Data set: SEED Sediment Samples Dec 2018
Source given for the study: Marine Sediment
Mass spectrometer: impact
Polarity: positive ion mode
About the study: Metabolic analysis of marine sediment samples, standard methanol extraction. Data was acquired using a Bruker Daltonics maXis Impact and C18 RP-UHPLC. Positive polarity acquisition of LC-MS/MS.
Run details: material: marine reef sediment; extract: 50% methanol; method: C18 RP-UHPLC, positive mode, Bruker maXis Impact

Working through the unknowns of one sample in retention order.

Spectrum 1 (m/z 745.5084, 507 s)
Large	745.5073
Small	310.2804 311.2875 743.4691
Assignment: Composition C38H74NaO12+; not identified further. This ion alone may not settle the call.

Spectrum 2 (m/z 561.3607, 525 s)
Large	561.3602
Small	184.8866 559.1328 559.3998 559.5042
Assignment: Best ion formula, uncertain: C25H49N6O8+.

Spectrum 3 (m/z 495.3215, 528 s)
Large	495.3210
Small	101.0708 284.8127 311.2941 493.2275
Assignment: Best ion formula, uncertain: C30H43N2O4+.

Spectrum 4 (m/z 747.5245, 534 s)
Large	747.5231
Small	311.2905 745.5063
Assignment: Best ion formula, uncertain: C38H76NaO12+. A better scan would help confirm this.

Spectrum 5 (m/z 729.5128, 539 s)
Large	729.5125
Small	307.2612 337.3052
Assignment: Best ion formula, uncertain: C38H74NaO11+. This ion alone may not settle the call. Estimated probability 0.66.
Peaks: m/z 307.2612 C20H35O2+; m/z 337.3052 C20H42NaO2+; m/z 729.5125 precursor

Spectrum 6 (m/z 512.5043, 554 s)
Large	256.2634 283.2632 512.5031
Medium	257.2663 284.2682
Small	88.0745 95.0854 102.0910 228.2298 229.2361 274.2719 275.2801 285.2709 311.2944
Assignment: Composition C32H66NO3+; not identified further.

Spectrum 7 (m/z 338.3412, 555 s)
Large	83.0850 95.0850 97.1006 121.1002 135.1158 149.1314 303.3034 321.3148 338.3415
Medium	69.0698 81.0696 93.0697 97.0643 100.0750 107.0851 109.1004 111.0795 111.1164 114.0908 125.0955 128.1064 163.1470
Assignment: Likely formula C22H43NO ([M+H]+, ion C22H44NO+). Likely class: Fatty Acyls. Estimated probability 0.97.
Peaks: m/z 69.0698 C5H9+; m/z 81.0696 C6H9+; m/z 83.0850 C6H11+; m/z 93.0697 C7H9+; m/z 95.0850 C7H11+; m/z 97.0643 C6H9O+; m/z 97.1006 C7H13+; m/z 100.0750 C5H10NO+; m/z 107.0851 C8H11+; m/z 109.1004 C8H13+; m/z 111.0795 C7H11O+; m/z 111.1164 C8H15+; m/z 114.0908 C6H12NO+; m/z 121.1002 C9H13+; m/z 125.0955 C8H13O+; m/z 128.1064 C7H14NO+; m/z 135.1158 C10H15+; m/z 149.1314 C11H17+; m/z 163.1470 C12H19+; m/z 303.3034 C22H39+ (H2O + NH3 lost); m/z 321.3148 C22H41O+ (NH3 lost); m/z 338.3415 precursor

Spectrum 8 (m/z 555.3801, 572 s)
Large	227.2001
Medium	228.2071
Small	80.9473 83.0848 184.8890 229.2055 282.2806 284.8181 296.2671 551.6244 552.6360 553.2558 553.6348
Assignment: Candidate ion formulas, none certain: C31H56O6P+ (score 0.18, explains 43%); C33H51N2O5+ (score 0.11, explains 43%). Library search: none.
